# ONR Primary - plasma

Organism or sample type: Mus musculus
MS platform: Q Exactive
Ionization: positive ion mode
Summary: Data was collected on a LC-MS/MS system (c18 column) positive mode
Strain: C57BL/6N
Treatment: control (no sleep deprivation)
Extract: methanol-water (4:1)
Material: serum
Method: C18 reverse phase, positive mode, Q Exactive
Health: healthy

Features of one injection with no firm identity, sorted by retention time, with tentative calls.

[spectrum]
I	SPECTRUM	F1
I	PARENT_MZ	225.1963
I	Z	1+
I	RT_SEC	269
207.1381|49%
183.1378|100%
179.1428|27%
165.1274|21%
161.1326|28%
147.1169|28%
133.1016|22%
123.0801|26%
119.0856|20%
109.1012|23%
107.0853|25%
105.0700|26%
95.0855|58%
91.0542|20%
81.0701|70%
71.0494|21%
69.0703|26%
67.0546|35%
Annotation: Best ion formula, uncertain: C13H25N2O+. A better scan would help confirm this. Confidence 0.79.
Assigned peaks: m/z 179.1428 C12H19O+ (CH6N2 lost); m/z 165.1274 C11H17O+ (C2H8N2 lost); m/z 161.1326 C12H17+ (CH8N2O lost); m/z 147.1169 C11H15+ (C2H10N2O lost); m/z 133.1016 C10H13+ (C3H12N2O lost); m/z 123.0801 C8H11O+; m/z 119.0856 C9H11+; m/z 109.1012 C8H13+; m/z 107.0853 C8H11+; m/z 105.0700 C8H9+; m/z 95.0855 C7H11+; m/z 91.0542 C7H7+; m/z 81.0701 C6H9+; m/z 71.0494 C4H7O+; m/z 69.0703 C5H9+; m/z 67.0546 C5H7+

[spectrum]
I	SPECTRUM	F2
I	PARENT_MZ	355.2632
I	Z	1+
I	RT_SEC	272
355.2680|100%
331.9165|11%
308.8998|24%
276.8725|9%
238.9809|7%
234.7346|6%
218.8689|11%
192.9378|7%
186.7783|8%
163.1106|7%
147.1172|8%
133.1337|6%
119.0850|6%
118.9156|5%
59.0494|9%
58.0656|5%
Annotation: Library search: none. Formula: undetermined. Low-mass fragments fit 147.1172 C11H15+, 133.1337 C6H17N2O+, 119.0850 C9H11+, 59.0494 C3H7O+, 58.0656 C3H8N+.

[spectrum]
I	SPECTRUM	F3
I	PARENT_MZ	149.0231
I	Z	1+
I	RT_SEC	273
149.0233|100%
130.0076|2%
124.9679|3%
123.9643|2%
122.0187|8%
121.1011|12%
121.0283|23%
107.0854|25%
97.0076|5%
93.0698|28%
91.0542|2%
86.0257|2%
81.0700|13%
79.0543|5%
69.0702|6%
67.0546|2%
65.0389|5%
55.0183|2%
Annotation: Composition C8H5O3+; not identified further.

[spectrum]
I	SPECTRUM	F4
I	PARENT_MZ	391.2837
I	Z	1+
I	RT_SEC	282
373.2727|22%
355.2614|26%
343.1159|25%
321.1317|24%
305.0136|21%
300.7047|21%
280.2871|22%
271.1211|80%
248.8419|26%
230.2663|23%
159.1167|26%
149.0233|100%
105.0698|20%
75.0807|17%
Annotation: Ion C24H39O4+, likely [M+H]+ of C24H38O4; structure open.

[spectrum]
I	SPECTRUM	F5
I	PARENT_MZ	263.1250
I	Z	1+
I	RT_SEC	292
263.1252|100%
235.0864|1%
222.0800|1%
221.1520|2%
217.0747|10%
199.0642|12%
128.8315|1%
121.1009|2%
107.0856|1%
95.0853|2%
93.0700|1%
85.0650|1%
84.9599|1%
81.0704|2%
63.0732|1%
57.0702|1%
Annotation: Composition C13H20NaO4+; not identified further. This ion alone may not settle the call.

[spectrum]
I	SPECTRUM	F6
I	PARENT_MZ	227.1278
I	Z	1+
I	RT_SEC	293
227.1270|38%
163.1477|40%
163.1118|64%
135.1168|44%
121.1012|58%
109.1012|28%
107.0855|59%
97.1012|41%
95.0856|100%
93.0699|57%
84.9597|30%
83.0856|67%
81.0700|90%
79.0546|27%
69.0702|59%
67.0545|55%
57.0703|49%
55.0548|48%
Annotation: Ion C12H19O4+, likely [M+H]+ of C12H18O4; structure open. Confidence 0.80.
Assigned peaks: m/z 227.1270 C12H19O4+ precursor; m/z 163.1118 C11H15O+ (CH2O2 + H2O lost); m/z 135.1168 C10H15+ (C2H4O4 lost); m/z 121.1012 C9H13+; m/z 109.1012 C8H13+; m/z 107.0855 C8H11+; m/z 97.1012 C7H13+; m/z 95.0856 C7H11+; m/z 93.0699 C7H9+; m/z 83.0856 C6H11+; m/z 81.0700 C6H9+; m/z 79.0546 C6H7+; m/z 69.0702 C5H9+; m/z 67.0545 C5H7+; m/z 57.0703 C4H9+; m/z 55.0548 C4H7+

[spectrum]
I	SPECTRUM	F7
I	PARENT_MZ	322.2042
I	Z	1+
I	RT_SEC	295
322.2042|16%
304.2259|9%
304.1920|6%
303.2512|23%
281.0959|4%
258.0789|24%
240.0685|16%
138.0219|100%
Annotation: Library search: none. Tentative formulas, best first: C15H32NO4S+, score 0.10.

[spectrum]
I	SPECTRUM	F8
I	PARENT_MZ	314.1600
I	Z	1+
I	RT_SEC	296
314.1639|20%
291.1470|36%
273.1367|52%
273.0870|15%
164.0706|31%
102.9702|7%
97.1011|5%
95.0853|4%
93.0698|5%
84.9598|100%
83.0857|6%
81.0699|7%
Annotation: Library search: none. Formula: undetermined. Low-mass fragments fit 83.0857 C6H11+, 81.0699 C6H9+.

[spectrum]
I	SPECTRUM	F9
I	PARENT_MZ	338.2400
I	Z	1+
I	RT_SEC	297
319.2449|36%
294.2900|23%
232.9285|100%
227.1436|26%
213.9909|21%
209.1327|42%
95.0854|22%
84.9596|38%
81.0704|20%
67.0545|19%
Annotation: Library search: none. Formula: undetermined. Low-mass fragments fit 95.0854 C7H11+, 81.0704 C6H9+, 67.0545 C5H7+.

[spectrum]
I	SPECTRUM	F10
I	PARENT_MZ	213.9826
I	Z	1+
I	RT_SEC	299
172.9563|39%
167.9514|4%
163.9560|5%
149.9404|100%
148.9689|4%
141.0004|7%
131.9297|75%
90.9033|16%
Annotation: Likely inorganic or metal-containing ion. Confidence 0.80.

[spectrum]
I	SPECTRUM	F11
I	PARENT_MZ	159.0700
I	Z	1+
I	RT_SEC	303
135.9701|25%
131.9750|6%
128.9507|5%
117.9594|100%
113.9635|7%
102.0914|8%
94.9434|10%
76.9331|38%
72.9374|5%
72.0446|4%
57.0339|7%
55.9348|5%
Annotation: Likely inorganic or metal-containing ion. Confidence 0.80.

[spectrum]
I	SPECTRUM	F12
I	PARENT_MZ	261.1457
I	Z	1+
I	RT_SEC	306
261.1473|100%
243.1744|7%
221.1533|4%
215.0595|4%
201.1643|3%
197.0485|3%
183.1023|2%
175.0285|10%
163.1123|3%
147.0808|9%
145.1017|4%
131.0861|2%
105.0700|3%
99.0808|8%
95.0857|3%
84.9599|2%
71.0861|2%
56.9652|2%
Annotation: Best ion formula, uncertain: C14H22NaO3+. This ion alone may not settle the call. Confidence 0.74.
Assigned peaks: m/z 261.1473 C14H22NaO3+ precursor; m/z 221.1533 C14H21O2+ (HNaO lost); m/z 183.1023 C10H15O3+ (C4H7Na lost); m/z 163.1123 C11H15O+ (C3H7NaO2 lost); m/z 147.0808 C10H11O+; m/z 145.1017 C11H13+; m/z 131.0861 C10H11+; m/z 105.0700 C8H9+; m/z 99.0808 C6H11O+; m/z 95.0857 C7H11+; m/z 71.0861 C5H11+

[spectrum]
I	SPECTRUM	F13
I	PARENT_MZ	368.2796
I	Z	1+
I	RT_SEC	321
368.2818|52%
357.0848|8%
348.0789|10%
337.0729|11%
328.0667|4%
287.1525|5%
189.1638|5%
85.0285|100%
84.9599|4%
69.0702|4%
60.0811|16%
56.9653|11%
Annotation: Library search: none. Tentative formulas, best first: C21H38NO4+, score 0.55. If C21H38NO4+: peaks explained: 189.1638 C14H21+, 85.0285 C4H5O2+, 69.0702 C5H9+, 60.0811 C3H10N+.

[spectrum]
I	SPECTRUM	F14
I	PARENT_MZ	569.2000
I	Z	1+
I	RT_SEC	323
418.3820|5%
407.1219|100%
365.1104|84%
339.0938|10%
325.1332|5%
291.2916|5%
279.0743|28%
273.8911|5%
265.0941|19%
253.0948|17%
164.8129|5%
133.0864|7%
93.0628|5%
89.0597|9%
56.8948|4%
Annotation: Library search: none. Formula: undetermined. Low-mass fragments fit 133.0864 C6H13O3+, 89.0597 C4H9O2+.

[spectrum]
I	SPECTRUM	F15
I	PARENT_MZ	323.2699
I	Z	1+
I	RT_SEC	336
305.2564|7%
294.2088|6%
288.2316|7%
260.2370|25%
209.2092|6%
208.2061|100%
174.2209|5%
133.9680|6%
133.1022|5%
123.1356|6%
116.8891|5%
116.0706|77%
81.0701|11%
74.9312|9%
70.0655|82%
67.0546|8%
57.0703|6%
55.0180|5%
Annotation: Best ion formula, uncertain: C19H35N2O2+. Confidence 0.77.
Assigned peaks: m/z 288.2316 C19H30NO+ (H2O + NH3 lost); m/z 260.2370 C18H30N+ (CH5NO2 lost); m/z 208.2061 C14H26N+; m/z 116.0706 C5H10NO2+; m/z 81.0701 C6H9+; m/z 70.0655 C4H8N+; m/z 67.0546 C5H7+; m/z 57.0703 C4H9+; m/z 55.0180 C3H3O+

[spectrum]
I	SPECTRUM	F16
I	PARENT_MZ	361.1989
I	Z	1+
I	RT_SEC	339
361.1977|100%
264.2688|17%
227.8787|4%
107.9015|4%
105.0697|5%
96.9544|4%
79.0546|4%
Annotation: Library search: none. Formula: undetermined. Low-mass fragments fit 105.0697 C8H9+, 79.0546 C6H7+.

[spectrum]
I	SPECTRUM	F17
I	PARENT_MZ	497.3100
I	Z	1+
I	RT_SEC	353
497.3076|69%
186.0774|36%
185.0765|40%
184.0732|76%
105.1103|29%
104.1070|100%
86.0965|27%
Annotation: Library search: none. Formula: undetermined. Low-mass fragments fit 104.1070 C5H14NO+, 86.0965 C5H12N+. Possible markers: 104.1070 (choline).

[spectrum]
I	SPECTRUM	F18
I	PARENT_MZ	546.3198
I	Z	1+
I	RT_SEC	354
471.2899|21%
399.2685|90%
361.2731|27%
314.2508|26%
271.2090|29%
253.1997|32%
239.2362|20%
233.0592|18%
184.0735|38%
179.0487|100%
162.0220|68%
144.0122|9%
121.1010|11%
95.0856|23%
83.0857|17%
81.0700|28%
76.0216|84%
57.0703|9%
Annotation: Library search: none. Tentative formulas, best first: C26H48N3O7S+, score 0.10. Low-mass fragments fit 121.1010 C9H13+, 95.0856 C7H11+, 83.0857 C6H11+, 81.0700 C6H9+, 57.0703 C4H9+.

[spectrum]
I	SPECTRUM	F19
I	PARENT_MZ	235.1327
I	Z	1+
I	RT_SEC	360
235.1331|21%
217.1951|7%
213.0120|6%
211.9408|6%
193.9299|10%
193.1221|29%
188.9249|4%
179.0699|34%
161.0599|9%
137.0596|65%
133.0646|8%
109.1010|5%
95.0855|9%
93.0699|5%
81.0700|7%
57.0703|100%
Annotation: Ion C14H19O3+, likely [M+H]+ of C14H18O3; structure open. Confidence 0.82.
Assigned peaks: m/z 235.1331 C14H19O3+ precursor; m/z 193.1221 C12H17O2+ (C2H2O lost); m/z 179.0699 C10H11O3+ (C4H8 lost); m/z 161.0599 C10H9O2+ (C4H10O lost); m/z 137.0596 C8H9O2+ (C6H10O lost); m/z 133.0646 C9H9O+; m/z 109.1010 C8H13+; m/z 95.0855 C7H11+; m/z 93.0699 C7H9+; m/z 81.0700 C6H9+; m/z 57.0703 C4H9+

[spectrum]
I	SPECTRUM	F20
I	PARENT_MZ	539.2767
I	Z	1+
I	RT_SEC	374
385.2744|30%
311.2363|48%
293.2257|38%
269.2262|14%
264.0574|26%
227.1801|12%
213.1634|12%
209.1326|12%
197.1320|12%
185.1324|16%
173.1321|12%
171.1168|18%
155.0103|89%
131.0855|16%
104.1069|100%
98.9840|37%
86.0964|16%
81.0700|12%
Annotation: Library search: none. Formula: undetermined. Low-mass fragments fit 173.1321 C13H17+, 171.1168 C13H15+, 131.0855 C10H11+, 104.1069 C5H14NO+, 86.0964 C5H12N+, 81.0700 C6H9+. Possible markers: 104.1069 (choline).

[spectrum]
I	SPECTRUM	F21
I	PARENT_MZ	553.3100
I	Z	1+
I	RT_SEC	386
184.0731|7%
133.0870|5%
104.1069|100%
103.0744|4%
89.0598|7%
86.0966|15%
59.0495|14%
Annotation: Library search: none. Formula: undetermined. Low-mass fragments fit 104.1069 C5H14NO+, 89.0598 C4H9O2+, 86.0966 C5H12N+, 59.0495 C3H7O+. Possible markers: 104.1069 (choline).

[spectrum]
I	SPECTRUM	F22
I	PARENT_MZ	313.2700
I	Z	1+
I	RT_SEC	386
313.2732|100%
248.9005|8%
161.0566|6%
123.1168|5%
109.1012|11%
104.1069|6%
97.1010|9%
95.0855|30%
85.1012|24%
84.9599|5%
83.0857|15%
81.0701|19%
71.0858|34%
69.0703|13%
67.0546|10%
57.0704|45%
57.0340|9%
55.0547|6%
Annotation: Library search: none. Formula: undetermined. Low-mass fragments fit 109.1012 C8H13+, 104.1069 C5H14NO+, 97.1010 C7H13+, 95.0855 C7H11+, 85.1012 C6H13+, 83.0857 C6H11+, 81.0701 C6H9+, 71.0858 C5H11+, 69.0703 C5H9+, 67.0546 C5H7+, 57.0704 C4H9+, 57.0340 C3H5O+, 55.0547 C4H7+.

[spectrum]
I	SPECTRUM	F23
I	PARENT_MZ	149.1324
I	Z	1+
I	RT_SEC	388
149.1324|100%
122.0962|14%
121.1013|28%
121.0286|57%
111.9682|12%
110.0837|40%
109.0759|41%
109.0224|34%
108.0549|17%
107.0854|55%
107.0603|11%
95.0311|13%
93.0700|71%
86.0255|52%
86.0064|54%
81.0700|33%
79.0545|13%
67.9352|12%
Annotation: Composition C11H17+; not identified further.

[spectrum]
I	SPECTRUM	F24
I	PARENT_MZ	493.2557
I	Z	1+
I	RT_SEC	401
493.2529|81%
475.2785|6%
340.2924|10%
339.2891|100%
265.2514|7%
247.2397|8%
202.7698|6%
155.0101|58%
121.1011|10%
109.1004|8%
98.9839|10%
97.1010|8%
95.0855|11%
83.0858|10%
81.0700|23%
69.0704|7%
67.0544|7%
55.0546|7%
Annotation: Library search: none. Formula: undetermined. Low-mass fragments fit 121.1011 C9H13+, 97.1010 C7H13+, 95.0855 C7H11+, 83.0858 C6H11+, 81.0700 C6H9+, 69.0704 C5H9+, 67.0544 C5H7+, 55.0546 C4H7+.

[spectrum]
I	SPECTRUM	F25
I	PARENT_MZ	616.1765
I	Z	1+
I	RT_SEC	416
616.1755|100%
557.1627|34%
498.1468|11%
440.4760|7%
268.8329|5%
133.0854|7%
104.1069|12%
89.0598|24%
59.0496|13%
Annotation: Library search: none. Tentative formulas, best first: C28H30N3O13+, score 0.25. Low-mass fragments fit 104.1069 C5H14NO+, 89.0598 C4H9O2+, 59.0496 C3H7O+. Possible markers: 104.1069 (choline), 89.0598 (polyethylene glycol unit).
